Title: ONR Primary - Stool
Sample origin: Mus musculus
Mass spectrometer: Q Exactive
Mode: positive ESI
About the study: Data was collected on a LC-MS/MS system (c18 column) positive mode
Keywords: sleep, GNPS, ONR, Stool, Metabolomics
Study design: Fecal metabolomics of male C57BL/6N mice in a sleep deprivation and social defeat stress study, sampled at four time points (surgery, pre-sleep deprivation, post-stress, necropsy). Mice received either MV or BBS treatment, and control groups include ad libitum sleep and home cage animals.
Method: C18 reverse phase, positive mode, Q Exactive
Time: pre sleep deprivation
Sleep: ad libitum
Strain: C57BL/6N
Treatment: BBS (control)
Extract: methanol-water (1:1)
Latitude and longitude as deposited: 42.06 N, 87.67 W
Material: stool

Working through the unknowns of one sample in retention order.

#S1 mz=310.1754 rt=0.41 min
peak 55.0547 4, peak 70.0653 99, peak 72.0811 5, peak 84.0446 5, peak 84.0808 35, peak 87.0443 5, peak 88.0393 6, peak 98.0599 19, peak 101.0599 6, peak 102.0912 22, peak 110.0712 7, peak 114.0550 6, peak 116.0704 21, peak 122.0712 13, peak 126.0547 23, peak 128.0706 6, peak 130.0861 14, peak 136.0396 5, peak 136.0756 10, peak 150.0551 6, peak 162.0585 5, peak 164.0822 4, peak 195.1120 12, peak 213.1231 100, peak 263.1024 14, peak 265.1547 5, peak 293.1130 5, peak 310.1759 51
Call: [M+H]+ of C15H23N3O4; probably Pro-Pro-Pro, O=C(O)C1CCCN1C(=O)C1CCCN1C(=O)C1CCCN1 or a near isomer. Confidence 0.76.
Chance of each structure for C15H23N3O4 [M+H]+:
  Pro-Pro-Pro, O=C(O)C1CCCN1C(=O)C1CCCN1C(=O)C1CCCN1, p=0.76
  none of these, p=0.24
Assigned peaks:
  55.0547 C4H7+
  70.0653 C4H8N+
  72.0811 C4H10N+
  84.0446 C4H6NO+
  84.0808 C5H10N+
  87.0443 C4H7O2+
  88.0393 C3H6NO2+
  98.0599 C5H8NO+
  101.0599 C5H9O2+
  102.0912 C5H12NO+
  110.0712 C5H8N3+
  114.0550 C5H8NO2+
  116.0704 C5H10NO2+
  122.0712 C6H8N3+
  126.0547 C6H8NO2+
  128.0706 C6H10NO2+
  130.0861 C6H12NO2+
  136.0396 C7H6NO2+
  136.0756 C8H10NO+
  150.0551 C8H8NO2+
  164.0822 C8H10N3O+
  195.1120 C10H15N2O2+
  213.1231 C10H17N2O3+
  265.1547 C14H21N2O3+
  310.1759 C15H24N3O4+ (precursor)

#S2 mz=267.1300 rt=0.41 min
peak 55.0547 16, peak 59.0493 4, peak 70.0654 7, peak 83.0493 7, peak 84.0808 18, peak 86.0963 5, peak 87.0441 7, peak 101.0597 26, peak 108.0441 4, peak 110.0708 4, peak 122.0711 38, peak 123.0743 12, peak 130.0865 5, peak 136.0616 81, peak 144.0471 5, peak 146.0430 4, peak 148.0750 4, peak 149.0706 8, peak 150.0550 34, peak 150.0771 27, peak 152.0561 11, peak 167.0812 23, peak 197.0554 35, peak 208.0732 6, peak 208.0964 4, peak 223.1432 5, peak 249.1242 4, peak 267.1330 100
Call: Fragments with one fitting formula: 136.0616 C5H6N5+, 130.0865 C6H12NO2+, 101.0597 C5H9O2+, 87.0441 C4H7O2+, 86.0963 C5H12N+, 84.0808 C5H10N+, 83.0493 C5H7O+, 70.0654 C4H8N+, 55.0547 C4H7+. Possible markers: 136.0616 (protonated adenine), 84.0808 (lysine or pipecolate immonium).

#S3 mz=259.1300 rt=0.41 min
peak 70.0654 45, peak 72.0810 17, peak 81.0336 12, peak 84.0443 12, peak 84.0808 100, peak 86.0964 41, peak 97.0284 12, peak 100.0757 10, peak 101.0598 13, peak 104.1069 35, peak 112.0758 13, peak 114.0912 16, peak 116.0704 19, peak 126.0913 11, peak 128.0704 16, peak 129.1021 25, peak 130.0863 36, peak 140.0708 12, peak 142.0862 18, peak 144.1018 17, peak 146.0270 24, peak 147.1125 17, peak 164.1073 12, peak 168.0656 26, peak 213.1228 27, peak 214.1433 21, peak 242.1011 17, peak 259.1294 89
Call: Ion formula probably C11H19N2O5+. Confidence 0.80.
Assigned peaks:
  70.0654 C4H8N+
  72.0810 C4H10N+
  81.0336 C5H5O+
  84.0443 C4H6NO+
  84.0808 C5H10N+
  86.0964 C5H12N+
  97.0284 C5H5O2+
  100.0757 C5H10NO+
  101.0598 C5H9O2+
  104.1069 C5H14NO+
  112.0758 C6H10NO+
  114.0912 C6H12NO+
  116.0704 C5H10NO2+
  126.0913 C7H12NO+
  128.0704 C6H10NO2+
  129.1021 C6H13N2O+
  130.0863 C6H12NO2+
  140.0708 C7H10NO2+
  142.0862 C7H12NO2+
  144.1018 C7H14NO2+
  147.1125 C6H15N2O2+
  164.1073 C10H14NO+
  168.0656 C8H10NO3+
  213.1228 C10H17N2O3+
  242.1011 C11H16NO5+
  259.1294 C11H19N2O5+ (precursor)

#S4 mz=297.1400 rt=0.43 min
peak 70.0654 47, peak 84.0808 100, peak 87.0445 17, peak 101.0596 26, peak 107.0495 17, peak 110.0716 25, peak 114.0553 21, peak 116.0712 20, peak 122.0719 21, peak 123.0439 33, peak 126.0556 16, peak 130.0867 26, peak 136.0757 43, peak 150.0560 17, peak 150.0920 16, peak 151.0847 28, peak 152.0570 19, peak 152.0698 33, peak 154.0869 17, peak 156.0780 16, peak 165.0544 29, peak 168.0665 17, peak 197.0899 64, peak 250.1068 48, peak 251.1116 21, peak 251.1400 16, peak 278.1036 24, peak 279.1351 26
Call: Fragments with one fitting formula: 154.0869 C8H12NO2+, 130.0867 C6H12NO2+, 126.0556 C6H8NO2+, 116.0712 C5H10NO2+, 114.0553 C5H8NO2+, 101.0596 C5H9O2+, 87.0445 C4H7O2+, 84.0808 C5H10N+, 70.0654 C4H8N+. Possible markers: 84.0808 (lysine or pipecolate immonium), 70.0654 (proline immonium).

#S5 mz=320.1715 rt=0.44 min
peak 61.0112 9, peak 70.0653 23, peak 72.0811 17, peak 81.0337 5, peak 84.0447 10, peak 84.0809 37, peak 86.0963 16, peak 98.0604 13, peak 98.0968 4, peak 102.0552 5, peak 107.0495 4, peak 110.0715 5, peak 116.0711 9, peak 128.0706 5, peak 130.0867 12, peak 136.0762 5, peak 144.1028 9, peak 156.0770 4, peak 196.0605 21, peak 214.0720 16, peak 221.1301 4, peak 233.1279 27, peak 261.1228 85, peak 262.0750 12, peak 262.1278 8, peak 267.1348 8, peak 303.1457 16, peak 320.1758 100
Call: Losses from the precursor: NH3 to 303.1457. Fragments with one fitting formula: 130.0867 C6H12NO2+, 128.0706 C6H10NO2+, 116.0711 C5H10NO2+, 107.0495 C7H7O+, 102.0552 C4H8NO2+, 98.0968 C6H12N+, 98.0604 C5H8NO+, 86.0963 C5H12N+, 84.0809 C5H10N+, 84.0447 C4H6NO+, 81.0337 C5H5O+, 72.0811 C4H10N+, 70.0653 C4H8N+. Possible markers: 86.0963 (leucine or isoleucine immonium), 84.0809 (lysine or pipecolate immonium), 70.0653 (proline immonium).

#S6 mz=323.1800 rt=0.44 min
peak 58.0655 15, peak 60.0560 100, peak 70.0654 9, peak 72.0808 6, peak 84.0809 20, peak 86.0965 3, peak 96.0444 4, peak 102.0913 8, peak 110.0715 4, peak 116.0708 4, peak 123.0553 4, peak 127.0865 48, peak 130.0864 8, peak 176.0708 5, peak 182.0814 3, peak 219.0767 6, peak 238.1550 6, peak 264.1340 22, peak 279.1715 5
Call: Ion formula probably C14H23N6O3+. Confidence 0.58.
Assigned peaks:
  58.0655 C3H8N+
  70.0654 C4H8N+
  72.0808 C4H10N+
  84.0809 C5H10N+
  96.0444 C5H6NO+
  102.0913 C5H12NO+
  110.0715 C5H8N3+
  116.0708 C5H10NO2+
  127.0865 C6H11N2O+
  130.0864 C6H12NO2+
  176.0708 C10H10NO2+
  219.0767 C11H11N2O3+
  238.1550 C12H20N3O2+
  264.1340 C13H18N3O3+

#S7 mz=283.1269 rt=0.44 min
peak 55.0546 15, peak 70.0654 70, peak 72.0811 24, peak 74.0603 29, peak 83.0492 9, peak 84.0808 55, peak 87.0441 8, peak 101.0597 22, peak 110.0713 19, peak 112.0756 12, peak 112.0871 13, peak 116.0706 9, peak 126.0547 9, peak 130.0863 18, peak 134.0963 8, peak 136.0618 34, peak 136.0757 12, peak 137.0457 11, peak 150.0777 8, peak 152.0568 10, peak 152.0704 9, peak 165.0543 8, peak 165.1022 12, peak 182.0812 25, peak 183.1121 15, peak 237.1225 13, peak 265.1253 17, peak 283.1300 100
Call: Ion formula probably C13H19N2O5+. This scan alone may not settle the call. Confidence 0.66.
Assigned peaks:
  55.0546 C4H7+
  70.0654 C4H8N+
  72.0811 C4H10N+
  74.0603 C3H8NO+
  83.0492 C5H7O+
  84.0808 C5H10N+
  87.0441 C4H7O2+
  101.0597 C5H9O2+
  112.0756 C6H10NO+
  116.0706 C5H10NO2+
  126.0547 C6H8NO2+
  130.0863 C6H12NO2+
  134.0963 C9H12N+
  136.0757 C8H10NO+
  150.0777 C8H10N2O+•
  152.0704 C8H10NO2+
  165.0543 C9H9O3+
  165.1022 C9H13N2O+
  182.0812 C9H12NO3+
  183.1121 C9H15N2O2+
  237.1225 C12H17N2O3+
  283.1300 C13H19N2O5+ (precursor)

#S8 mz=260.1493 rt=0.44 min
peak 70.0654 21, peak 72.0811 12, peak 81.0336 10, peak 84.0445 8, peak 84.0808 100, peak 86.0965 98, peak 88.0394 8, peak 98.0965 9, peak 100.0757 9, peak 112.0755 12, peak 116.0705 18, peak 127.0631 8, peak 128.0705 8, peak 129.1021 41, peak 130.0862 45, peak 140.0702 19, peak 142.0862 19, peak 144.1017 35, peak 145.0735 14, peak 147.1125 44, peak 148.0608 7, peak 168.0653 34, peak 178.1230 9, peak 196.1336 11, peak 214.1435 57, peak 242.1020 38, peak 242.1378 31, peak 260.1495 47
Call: Ion formula probably C12H22NO5+. Confidence 0.74.
Assigned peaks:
  70.0654 C4H8N+
  72.0811 C4H10N+
  81.0336 C5H5O+
  84.0445 C4H6NO+
  84.0808 C5H10N+
  86.0965 C5H12N+
  88.0394 C3H6NO2+
  98.0965 C6H12N+
  100.0757 C5H10NO+
  112.0755 C6H10NO+
  116.0705 C5H10NO2+
  128.0705 C6H10NO2+
  130.0862 C6H12NO2+
  140.0702 C7H10NO2+
  142.0862 C7H12NO2+
  144.1017 C7H14NO2+
  148.0608 C5H10NO4+
  178.1230 C11H16NO+
  196.1336 C11H18NO2+
  214.1435 C11H20NO3+
  242.1378 C12H20NO4+
  260.1495 C12H22NO5+ (precursor)

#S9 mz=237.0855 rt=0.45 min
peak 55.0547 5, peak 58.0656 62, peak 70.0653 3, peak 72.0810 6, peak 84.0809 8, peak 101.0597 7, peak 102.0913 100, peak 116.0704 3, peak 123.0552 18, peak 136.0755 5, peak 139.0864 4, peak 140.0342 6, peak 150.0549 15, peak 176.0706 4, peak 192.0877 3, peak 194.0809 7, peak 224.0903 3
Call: Ion formula probably C11H13N2O4+. This scan alone may not settle the call.

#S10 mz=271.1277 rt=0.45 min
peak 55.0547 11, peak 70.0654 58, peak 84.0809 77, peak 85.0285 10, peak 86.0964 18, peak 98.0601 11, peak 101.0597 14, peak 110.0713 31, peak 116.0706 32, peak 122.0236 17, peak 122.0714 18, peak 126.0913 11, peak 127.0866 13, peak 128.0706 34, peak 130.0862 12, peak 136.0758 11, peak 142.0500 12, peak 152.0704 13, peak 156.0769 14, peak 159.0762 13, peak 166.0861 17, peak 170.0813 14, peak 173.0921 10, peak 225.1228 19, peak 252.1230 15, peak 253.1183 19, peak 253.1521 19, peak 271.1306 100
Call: Losses from the precursor: H2O to 253.1183, CH2O2 to 225.1228. Tentative formulas, best first: C12H19N2O5+ 0.65. Top candidate: [M+H]+ of C12H18N2O5. If C12H19N2O5+: fragment formulas: 253.1183 C12H17N2O4+, 225.1228 C11H17N2O3+, 173.0921 C7H13N2O3+, 170.0813 C8H12NO3+, 166.0861 C9H12NO2+, 159.0762 C6H11N2O3+, 152.0704 C8H10NO2+, 142.0500 C6H8NO3+, 136.0758 C8H10NO+, 130.0862 C6H12NO2+, 128.0706 C6H10NO2+, 127.0866 C6H11N2O+, 126.0913 C7H12NO+, 122.0236 C6H4NO2+, 116.0706 C5H10NO2+, 101.0597 C5H9O2+, 98.0601 C5H8NO+, 86.0964 C5H12N+, 85.0285 C4H5O2+, 84.0809 C5H10N+, 70.0654 C4H8N+, 55.0547 C4H7+. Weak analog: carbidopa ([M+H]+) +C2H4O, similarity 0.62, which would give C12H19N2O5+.

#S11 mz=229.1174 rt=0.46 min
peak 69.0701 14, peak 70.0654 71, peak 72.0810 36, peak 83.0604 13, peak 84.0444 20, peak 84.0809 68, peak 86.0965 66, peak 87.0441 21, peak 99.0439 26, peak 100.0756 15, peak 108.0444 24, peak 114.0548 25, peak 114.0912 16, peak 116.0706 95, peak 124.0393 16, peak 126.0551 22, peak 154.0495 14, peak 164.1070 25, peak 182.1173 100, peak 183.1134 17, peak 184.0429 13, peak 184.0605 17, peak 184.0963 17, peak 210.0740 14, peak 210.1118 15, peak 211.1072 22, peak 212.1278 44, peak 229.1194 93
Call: The ion is C10H17N2O4+. Class: Carboxylic acids and derivatives. Confidence 1.00.
Assigned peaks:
  69.0701 C5H9+
  70.0654 C4H8N+
  72.0810 C4H10N+
  83.0604 C4H7N2+
  84.0444 C4H6NO+
  84.0809 C5H10N+
  86.0965 C5H12N+
  87.0441 C4H7O2+
  99.0439 C5H7O2+
  100.0756 C5H10NO+
  108.0444 C6H6NO+
  114.0548 C5H8NO2+
  114.0912 C6H12NO+
  116.0706 C5H10NO2+
  124.0393 C6H6NO2+
  126.0551 C6H8NO2+
  154.0495 C7H8NO3+
  183.1134 C9H15N2O2+
  184.0605 C8H10NO4+
  184.0963 C9H14NO3+
  211.1072 C10H15N2O3+
  229.1194 C10H17N2O4+ (precursor)

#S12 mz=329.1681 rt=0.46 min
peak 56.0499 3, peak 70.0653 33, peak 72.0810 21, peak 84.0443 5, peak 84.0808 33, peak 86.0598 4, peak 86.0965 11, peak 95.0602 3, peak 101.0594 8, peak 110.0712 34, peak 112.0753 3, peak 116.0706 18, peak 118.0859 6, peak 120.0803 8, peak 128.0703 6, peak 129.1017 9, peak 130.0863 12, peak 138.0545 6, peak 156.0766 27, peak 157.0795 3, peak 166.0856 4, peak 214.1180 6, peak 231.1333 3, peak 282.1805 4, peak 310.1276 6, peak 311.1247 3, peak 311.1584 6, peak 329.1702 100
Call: Losses from the precursor: H2O to 311.1584. Fragments with one fitting formula: 156.0766 C6H10N3O2+, 130.0863 C6H12NO2+, 120.0803 C8H10N+, 118.0859 C5H12NO2+, 116.0706 C5H10NO2+, 110.0712 C5H8N3+, 95.0602 C5H7N2+, 86.0965 C5H12N+, 86.0598 C4H8NO+, 84.0808 C5H10N+, 84.0443 C4H6NO+, 72.0810 C4H10N+, 70.0653 C4H8N+, 56.0499 C3H6N+. Possible markers: 120.0803 (phenylalanine immonium), 110.0712 (histidine immonium), 86.0965 (leucine or isoleucine immonium).

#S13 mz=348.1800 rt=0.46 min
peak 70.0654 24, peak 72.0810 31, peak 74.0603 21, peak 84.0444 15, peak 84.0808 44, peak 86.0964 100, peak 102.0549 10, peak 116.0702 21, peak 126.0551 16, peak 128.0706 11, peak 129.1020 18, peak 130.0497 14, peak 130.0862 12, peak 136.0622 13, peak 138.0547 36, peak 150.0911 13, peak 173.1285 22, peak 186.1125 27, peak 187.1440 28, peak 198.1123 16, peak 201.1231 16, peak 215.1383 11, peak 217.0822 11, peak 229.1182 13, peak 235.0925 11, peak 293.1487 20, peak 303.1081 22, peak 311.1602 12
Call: Fragments with one fitting formula: 173.1285 C8H17N2O2+, 150.0911 C9H12NO+, 138.0547 C7H8NO2+, 130.0862 C6H12NO2+, 130.0497 C5H8NO3+, 128.0706 C6H10NO2+, 126.0551 C6H8NO2+, 116.0702 C5H10NO2+, 102.0549 C4H8NO2+, 86.0964 C5H12N+, 84.0808 C5H10N+, 84.0444 C4H6NO+, 74.0603 C3H8NO+, 72.0810 C4H10N+, 70.0654 C4H8N+. Possible markers: 86.0964 (leucine or isoleucine immonium), 84.0808 (lysine or pipecolate immonium), 70.0654 (proline immonium).

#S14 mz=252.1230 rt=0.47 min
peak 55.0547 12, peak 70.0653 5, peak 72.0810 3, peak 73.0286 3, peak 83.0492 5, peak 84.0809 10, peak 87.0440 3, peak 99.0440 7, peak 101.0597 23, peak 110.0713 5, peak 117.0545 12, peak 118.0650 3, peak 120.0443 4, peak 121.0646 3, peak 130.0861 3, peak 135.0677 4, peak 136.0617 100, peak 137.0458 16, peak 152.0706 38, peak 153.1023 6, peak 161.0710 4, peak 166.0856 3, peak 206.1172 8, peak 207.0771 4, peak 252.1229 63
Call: Ion C13H18NO4+, likely [M+H]+ of C13H17NO4; structure open.

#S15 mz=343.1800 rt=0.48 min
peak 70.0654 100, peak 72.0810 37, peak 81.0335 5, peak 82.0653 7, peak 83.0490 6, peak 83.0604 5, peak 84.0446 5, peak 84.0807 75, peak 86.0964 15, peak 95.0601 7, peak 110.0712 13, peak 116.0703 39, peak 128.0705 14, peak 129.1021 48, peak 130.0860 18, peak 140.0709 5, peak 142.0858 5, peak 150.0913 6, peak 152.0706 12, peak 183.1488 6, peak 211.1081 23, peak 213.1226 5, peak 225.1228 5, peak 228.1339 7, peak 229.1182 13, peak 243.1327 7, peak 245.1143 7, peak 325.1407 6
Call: Fragments with one fitting formula: 152.0706 C8H10NO2+, 150.0913 C9H12NO+, 140.0709 C7H10NO2+, 129.1021 C6H13N2O+, 128.0705 C6H10NO2+, 116.0703 C5H10NO2+, 110.0712 C5H8N3+, 95.0601 C5H7N2+, 86.0964 C5H12N+, 84.0807 C5H10N+, 83.0604 C4H7N2+, 83.0490 C5H7O+, 82.0653 C5H8N+, 81.0335 C5H5O+, 72.0810 C4H10N+, 70.0654 C4H8N+. Possible markers: 86.0964 (leucine or isoleucine immonium), 84.0807 (lysine or pipecolate immonium), 70.0654 (proline immonium). Tentative formulas, best first: C15H27N4O3S+ 0.12.

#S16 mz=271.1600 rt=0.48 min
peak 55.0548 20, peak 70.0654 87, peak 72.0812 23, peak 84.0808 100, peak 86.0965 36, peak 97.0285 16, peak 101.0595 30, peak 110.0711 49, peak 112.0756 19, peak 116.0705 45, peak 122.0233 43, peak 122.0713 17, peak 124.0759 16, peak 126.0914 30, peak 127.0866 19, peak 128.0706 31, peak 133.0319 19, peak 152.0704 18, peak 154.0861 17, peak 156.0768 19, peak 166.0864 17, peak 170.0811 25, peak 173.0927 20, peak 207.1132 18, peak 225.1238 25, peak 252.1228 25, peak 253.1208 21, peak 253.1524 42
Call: Fragments with one fitting formula: 127.0866 C6H11N2O+, 126.0914 C7H12NO+, 124.0759 C7H10NO+, 122.0713 C6H8N3+, 112.0756 C6H10NO+, 110.0711 C5H8N3+, 86.0965 C5H12N+, 84.0808 C5H10N+, 72.0812 C4H10N+, 70.0654 C4H8N+, 55.0548 C4H7+. Possible markers: 110.0711 (histidine immonium), 86.0965 (leucine or isoleucine immonium), 84.0808 (lysine or pipecolate immonium).

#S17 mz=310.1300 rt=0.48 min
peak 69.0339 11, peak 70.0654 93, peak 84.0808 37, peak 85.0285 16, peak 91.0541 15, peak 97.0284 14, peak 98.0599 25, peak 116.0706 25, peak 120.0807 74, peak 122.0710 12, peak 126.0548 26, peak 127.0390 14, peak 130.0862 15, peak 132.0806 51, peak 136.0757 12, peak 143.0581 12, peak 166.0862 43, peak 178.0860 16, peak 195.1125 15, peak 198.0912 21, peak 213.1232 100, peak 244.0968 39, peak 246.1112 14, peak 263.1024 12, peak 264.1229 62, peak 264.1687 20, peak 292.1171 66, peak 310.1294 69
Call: Ion formula probably C15H20NO6+. Confidence 0.80.
Assigned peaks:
  69.0339 C4H5O+
  70.0654 C4H8N+
  84.0808 C5H10N+
  85.0285 C4H5O2+
  91.0541 C7H7+
  97.0284 C5H5O2+
  98.0599 C5H8NO+
  116.0706 C5H10NO2+
  120.0807 C8H10N+
  126.0548 C6H8NO2+
  127.0390 C6H7O3+
  130.0862 C6H12NO2+
  132.0806 C9H10N+
  136.0757 C8H10NO+
  166.0862 C9H12NO2+
  178.0860 C10H12NO2+
  198.0912 C13H12NO+
  244.0968 C14H14NO3+
  264.1229 C14H18NO4+
  292.1171 C15H18NO5+
  310.1294 C15H20NO6+ (precursor)

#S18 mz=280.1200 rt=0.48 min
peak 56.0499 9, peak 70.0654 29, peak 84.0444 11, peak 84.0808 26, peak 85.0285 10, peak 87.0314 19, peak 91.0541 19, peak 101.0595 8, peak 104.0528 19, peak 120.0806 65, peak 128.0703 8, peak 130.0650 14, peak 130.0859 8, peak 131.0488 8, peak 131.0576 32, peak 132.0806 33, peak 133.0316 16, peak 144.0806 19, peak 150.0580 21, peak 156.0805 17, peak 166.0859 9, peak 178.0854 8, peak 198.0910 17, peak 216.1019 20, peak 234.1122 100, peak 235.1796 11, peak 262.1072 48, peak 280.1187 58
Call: Reads as metal adduct ion. Confidence 0.55.

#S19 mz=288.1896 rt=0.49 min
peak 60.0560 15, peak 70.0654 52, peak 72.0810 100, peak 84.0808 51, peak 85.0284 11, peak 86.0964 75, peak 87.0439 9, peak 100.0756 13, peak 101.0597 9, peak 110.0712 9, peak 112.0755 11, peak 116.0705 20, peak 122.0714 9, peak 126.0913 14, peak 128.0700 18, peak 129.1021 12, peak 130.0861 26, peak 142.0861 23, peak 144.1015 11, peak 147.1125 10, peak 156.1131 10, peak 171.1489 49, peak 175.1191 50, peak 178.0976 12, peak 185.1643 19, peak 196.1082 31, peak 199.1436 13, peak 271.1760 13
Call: Fragments with one fitting formula: 147.1125 C6H15N2O2+, 112.0755 C6H10NO+, 87.0439 C4H7O2+, 86.0964 C5H12N+, 85.0284 C4H5O2+, 84.0808 C5H10N+, 72.0810 C4H10N+, 70.0654 C4H8N+. Possible markers: 86.0964 (leucine or isoleucine immonium), 84.0808 (lysine or pipecolate immonium), 70.0654 (proline immonium).
